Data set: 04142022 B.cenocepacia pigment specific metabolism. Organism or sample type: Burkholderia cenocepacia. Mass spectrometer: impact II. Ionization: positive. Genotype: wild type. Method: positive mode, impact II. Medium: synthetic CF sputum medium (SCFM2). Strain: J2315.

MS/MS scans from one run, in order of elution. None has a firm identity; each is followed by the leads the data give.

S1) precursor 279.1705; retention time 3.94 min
**above 20% of base peak** 120.0806 [C8H10N+]
**below 20%** 86.0960 [C5H12N+] 279.1715 [C15H23N2O3+ (precursor)] 103.0542 [C8H7+] 121.0840 149.0236 72.0799 132.1017 93.0688
ID: Tentatively H-Phe-Leu-OH, CC(C)CC(NC(=O)C(N)Cc1ccccc1)C(=O)O or a related isomer (C15H22N2O3, [M+H]+). Class: Carboxylic acids and derivatives. (p = 0.55)

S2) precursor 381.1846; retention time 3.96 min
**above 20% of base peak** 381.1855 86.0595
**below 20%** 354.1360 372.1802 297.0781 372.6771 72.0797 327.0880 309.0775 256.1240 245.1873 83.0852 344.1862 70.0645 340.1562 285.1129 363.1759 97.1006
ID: Fragments with one fitting formula: 97.1006 C7H13+, 86.0595 C4H8NO+, 83.0852 C6H11+, 72.0797 C4H10N+, 70.0645 C4H8N+. No confident formula. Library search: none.

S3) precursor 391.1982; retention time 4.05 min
**above 20% of base peak** 391.1979 [C19H27N4O5+ (precursor)]
**below 20%** 291.1469 [C16H21NO4+•] 361.1523 136.0614 373.1900 123.0667 [C5H7N4+] 138.0555 [C7H8NO2+] 86.0957 [C5H12N+] 345.1554 [C17H21N4O4+ (loss of C2H6O)]
ID: C19H27N4O5+; most likely C19H26N4O5 as [M+H]+. No structure assigned. (p = 0.82).
Ranked candidates for C19H26N4O5 [M+H]+: COc1cc2c(N(C)C)nc(N3CCC(C(=O)O)CC3)nc2c(OC)c1OC, p=0.06; COc1cc(Cc2cnc(NCCCCC(=O)O)nc2N)cc(OC)c1OC (in silico), p=0.04; COc1cc(Cc2cnc(N)nc2N)cc(OCCCCCC(=O)O)c1OC, p=0.03; something else, p=0.87

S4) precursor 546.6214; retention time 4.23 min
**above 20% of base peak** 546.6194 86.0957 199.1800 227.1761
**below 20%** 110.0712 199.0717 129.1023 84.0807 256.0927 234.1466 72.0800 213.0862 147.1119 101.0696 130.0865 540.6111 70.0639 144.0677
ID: Fragments with one fitting formula: 147.1119 C6H15N2O2+, 130.0865 C6H12NO2+, 129.1023 C6H13N2O+, 86.0957 C5H12N+, 84.0807 C5H10N+, 72.0800 C4H10N+. Often a marker: 86.0957 (leucine or isoleucine immonium); isomers are possible. No confident formula. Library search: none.

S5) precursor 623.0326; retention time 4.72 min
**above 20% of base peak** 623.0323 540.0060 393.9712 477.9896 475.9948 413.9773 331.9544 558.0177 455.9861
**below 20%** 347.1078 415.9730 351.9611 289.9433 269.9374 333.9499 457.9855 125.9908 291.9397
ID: No confident formula. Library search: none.

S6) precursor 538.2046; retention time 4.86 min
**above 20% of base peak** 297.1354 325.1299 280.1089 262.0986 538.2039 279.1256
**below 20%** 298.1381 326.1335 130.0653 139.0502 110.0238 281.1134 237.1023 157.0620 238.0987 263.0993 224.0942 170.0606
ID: Fragments with one fitting formula: 130.0653 C9H8N+, 110.0238 C5H4NO2+. No confident formula. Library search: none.

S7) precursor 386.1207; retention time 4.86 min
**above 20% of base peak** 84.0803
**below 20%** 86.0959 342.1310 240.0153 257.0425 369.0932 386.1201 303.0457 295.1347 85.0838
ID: Losses from the precursor: CO2 to 342.1310. Fragments with one fitting formula: 86.0959 C5H12N+, 84.0803 C5H10N+. Often a marker: 86.0959 (leucine or isoleucine immonium), 84.0803 (lysine or pipecolate immonium); isomers are possible. No confident formula. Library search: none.

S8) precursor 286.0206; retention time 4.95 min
**above 20% of base peak** 286.0210 [C11H12NO4S2+ (precursor)] 240.0153 [C10H10NO2S2+ (loss of CH2O2)] 198.0043 [C8H8NOS2+ (loss of C3H4O3)] 206.0276 [C10H8NO2S+ (loss of CH4O2S)] 130.0645 [C9H8N+]
**below 20%** 193.0196 [C9H7NO2S+•] 224.9920 [C9H7NO2S2+•] 222.0057 207.0352 [C10H9NO2S+•] 212.0190 [C9H10NOS2+ (loss of C2H2O3)] 164.0172 178.0317 [C9H8NOS+] 211.0128 268.0104 [C11H10NO3S2+ (loss of H2O)] 165.0241 [C8H7NOS+•] 167.0407 192.0128 174.0558
ID: C11H12NO4S2+; most likely C11H11NO4S2 as [M+H]+. No structure assigned. (p = 0.83)

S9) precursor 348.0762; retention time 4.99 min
**above 20% of base peak** 261.0074 [C10H13O2S3+ (loss of C4H9NO)] 199.0251 [C9H11OS2+] 211.9966 [C9H8O2S2+•] 227.0198 [C10H11O2S2+] 245.9843 [C9H10O2S3+•]
**below 20%** 348.0755 [C14H22NO3S3+ (precursor)] 262.0110 213.0041 [C9H9O2S2+] 214.0117 [C9H10O2S2+•] 171.0301 [C8H11S2+] 263.0034 200.0285 88.0760 [C4H10NO+] 230.9613 246.9880 123.0260 [C7H7S+] 184.0001 201.0199
ID: Ion formula probably C14H22NO3S3+. (p = 0.87)

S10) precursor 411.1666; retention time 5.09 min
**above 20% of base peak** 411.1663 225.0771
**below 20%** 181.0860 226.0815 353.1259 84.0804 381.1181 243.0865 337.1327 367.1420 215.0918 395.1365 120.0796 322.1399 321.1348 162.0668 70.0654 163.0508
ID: Fragments with one fitting formula: 120.0796 C8H10N+, 84.0804 C5H10N+, 70.0654 C4H8N+. No confident formula. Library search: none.

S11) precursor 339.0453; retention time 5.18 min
**above 20% of base peak** 339.0453 [C13H16BrN4O2+ (precursor)] 323.0137 [C12H12BrN4O2+ (loss of CH4)] 325.0127 123.0664 [C5H7N4+ from *Cc1cnc(N)nc1N]
**below 20%** 231.0886 215.0941 324.0179 216.1011 295.0205 326.0196 259.0836 187.0982 [C10H11N4+] 84.0803 [C5H10N+] 81.0446 [C4H5N2+] 86.0953 [C5H12N+] 297.0175 89.0423 246.9990
ID: Likely Brodimoprim, COc1cc(Cc2cnc(N)nc2N)cc(OC)c1Br (C13H15BrN4O2, [M+H]+). Class: Phenol ethers. (p = 0.78).
Ranked candidates for C13H15BrN4O2 [M+H]+: Brodimoprim, COc1cc(Cc2cnc(N)nc2N)cc(OC)c1Br, p=0.78; COc1cc(Cc2cnc(N)nc2N)cc(Br)c1OC, p=0.12; something else, p=0.10

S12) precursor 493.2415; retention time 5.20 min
**above 20% of base peak** 207.1136 224.1395 [C11H18N3O2+] 181.0971 [C9H13N2O2+] 252.1351 125.0345 [C5H5N2O2+] 493.2399 [C22H33N6O7+ (precursor)] 86.0962 [C5H12N+]
**below 20%** 196.1080 [C9H14N3O2+] 84.0808 [C5H10N+] 208.1160 225.1439 96.0078 [C4H2NO2+] 129.1021 [C6H13N2O+] 139.0499 [C6H7N2O2+] 70.0645 [C4H8N+] 113.0344 [C4H5N2O2+] 136.0755 [C8H10NO+] 291.1455
ID: Ion formula probably C22H33N6O7+. (p = 0.54)

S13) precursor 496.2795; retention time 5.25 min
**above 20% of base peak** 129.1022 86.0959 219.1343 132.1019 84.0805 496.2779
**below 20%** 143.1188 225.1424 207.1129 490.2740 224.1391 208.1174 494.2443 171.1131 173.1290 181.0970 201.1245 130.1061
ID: Fragments with one fitting formula: 132.1019 C6H14NO2+, 129.1022 C6H13N2O+, 86.0959 C5H12N+, 84.0805 C5H10N+. Often a marker: 86.0959 (leucine or isoleucine immonium), 84.0805 (lysine or pipecolate immonium); isomers are possible. No confident formula. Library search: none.

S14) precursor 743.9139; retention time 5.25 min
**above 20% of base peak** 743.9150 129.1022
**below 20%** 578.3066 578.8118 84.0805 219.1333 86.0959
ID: Fragments with one fitting formula: 129.1022 C6H13N2O+, 86.0959 C5H12N+, 84.0805 C5H10N+. Often a marker: 84.0805 (lysine or pipecolate immonium); isomers are possible. No confident formula. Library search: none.

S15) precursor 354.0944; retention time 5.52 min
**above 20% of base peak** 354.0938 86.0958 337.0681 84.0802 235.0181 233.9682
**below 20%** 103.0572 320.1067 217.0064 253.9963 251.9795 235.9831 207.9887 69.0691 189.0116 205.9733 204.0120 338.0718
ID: Losses from the precursor: NH3 to 337.0681, H2S to 320.1067. Tentative formulas, best first: C15H20N3O3S2+, score 0.80. Under C15H20N3O3S2+: peaks explained: 337.0681 C15H17N2O3S2+, 320.1067 C15H18N3O3S+, 235.9831 C10H6NO2S2+, 207.9887 C9H6NOS2+, 204.0120 C10H6NO2S+, 189.0116 C9H5N2OS+, 103.0572 C5H11S+, 86.0958 C5H12N+, 84.0802 C5H10N+, 69.0691 C5H9+. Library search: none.

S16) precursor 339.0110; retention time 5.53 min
**above 20% of base peak** 339.0103 [C13H11N2O5S2+ (precursor)] 246.9996 [C11H7N2OS2+ (loss of C2H4O4)] 274.9948 [C12H7N2O2S2+ (loss of CH2O2 + H2O)]
**below 20%** 293.0049 [C12H9N2O3S2+ (loss of CH2O2)] 217.0076 189.0112 [C9H5N2OS+] 233.9678 235.0167 [C10H7N2O3S+] 86.9890 [C3H3OS+] 248.0035 275.9999 205.9722 294.0089 251.9797 320.9995 [C13H9N2O4S2+ (loss of H2O)] 248.9957 276.9881 105.0011
ID: Ion formula probably C13H11N2O5S2+. (p = 0.68)

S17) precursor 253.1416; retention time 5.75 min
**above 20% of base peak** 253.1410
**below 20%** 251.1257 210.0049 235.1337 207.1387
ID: The ion is C12H22NaO4+.

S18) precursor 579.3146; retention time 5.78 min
**above 20% of base peak** 477.2679 579.3124 [C27H43N6O8+ (precursor)] 477.7711 177.1025 [C10H13N2O+] 120.0805 [C8H10N+] 70.0644 [C4H8N+] 385.1366 [C15H21N4O8+]
**below 20%** 86.0960 [C5H12N+] 260.1978 197.1292 456.3178 478.2689 205.0978 [C11H13N2O2+] 147.1130 [C6H15N2O2+] 291.1471 129.1020 [C6H13N2O+] 169.1336 [C9H17N2O+] 288.0865
ID: Ion formula probably C27H43N6O8+. (p = 0.55)

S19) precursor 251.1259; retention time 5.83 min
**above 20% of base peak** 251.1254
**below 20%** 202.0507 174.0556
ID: Ion formula probably C12H20NaO4+. Another ion of the same compound would help confirm this.

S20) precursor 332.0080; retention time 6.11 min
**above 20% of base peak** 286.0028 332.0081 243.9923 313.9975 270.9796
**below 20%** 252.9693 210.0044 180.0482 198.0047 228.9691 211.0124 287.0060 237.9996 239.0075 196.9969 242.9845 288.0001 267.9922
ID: Losses from the precursor: H2O to 313.9975, CH2O2 to 286.0028. No confident formula. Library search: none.

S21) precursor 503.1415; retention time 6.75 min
**above 20% of base peak** 503.1413 [C23H27N4O5S2+ (precursor)] 317.0532 181.0863 [C10H13O3+] 475.1476 [C22H27N4O4S2+ (loss of CO)]
**below 20%** 427.1442 381.1388 307.0689 318.0555 445.1017 [C22H23NO5S2+•] 302.0308 [C15H12NO2S2+] 459.1169 [C21H23N4O4S2+ (loss of C2H4O)] 428.1504 232.0980 476.1515 254.0422 319.0500 182.0898 441.1076
ID: C23H27N4O5S2+; most likely C23H26N4O5S2 as [M+H]+. No structure assigned. (p = 0.71)

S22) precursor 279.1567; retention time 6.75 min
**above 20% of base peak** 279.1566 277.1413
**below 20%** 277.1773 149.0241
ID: The ion is C14H24NaO4+. This scan alone may not settle the call.

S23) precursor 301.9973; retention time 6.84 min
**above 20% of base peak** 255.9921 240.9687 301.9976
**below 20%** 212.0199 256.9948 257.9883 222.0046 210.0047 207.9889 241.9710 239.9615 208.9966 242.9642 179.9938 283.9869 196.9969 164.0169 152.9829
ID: Reads as metal adduct ion. (p = 0.57)

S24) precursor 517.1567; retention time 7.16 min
**above 20% of base peak** 317.0527 [C14H13N4OS2+] 517.1567 [C24H29N4O5S2+ (precursor)] 181.0860 [C10H13O3+]
**below 20%** 318.0552 302.0292 [C15H12NO2S2+] 254.0416 [C10H12N3OS2+] 232.0968 [C13H14NO3+] 319.0495 [C13H11N4O4S+] 182.0890 485.1311 [C23H25N4O4S2+ (loss of CH4O)] 303.0337 472.1234 487.1110 471.1157 201.0781 457.1002
ID: C24H29N4O5S2+; most likely C24H28N4O5S2 as [M+H]+. No structure assigned. (p = 0.70)

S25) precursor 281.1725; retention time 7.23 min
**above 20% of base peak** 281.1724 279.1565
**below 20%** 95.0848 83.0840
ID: C14H26NaO4+; most likely C14H26O4 as [M+Na]+. No structure assigned.
